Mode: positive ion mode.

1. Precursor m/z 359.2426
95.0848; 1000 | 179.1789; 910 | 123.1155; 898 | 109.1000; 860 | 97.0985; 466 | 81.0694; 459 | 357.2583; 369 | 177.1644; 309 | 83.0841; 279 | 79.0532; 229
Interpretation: Mass differences fit C6H12O6 to 179.1789. Ion formula probably C19H35O6+. Another ion of the same compound would help confirm this. Eluted at 4.8 min.

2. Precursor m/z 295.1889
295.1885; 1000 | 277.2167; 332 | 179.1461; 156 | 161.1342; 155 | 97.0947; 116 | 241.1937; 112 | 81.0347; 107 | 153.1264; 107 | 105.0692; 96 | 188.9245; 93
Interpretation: Fragments with one fitting formula: 105.0692 C8H9+. Eluted at 4.9 min.

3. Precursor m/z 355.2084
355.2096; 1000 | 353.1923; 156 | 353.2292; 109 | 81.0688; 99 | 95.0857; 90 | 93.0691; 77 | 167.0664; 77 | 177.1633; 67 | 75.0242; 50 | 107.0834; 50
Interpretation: Fragments with one fitting formula: 95.0857 C7H11+, 93.0691 C7H9+. Eluted at 5.0 min.

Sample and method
Sample origin: Homo sapiens
Instrument: maXis
Method: RP C18 LC-MS/MS positive, maXis qTOF
Extract: 90% ethanol
Material: feces (swab extract)
Data set: AMG 500 antibiotics 09222016
Accession: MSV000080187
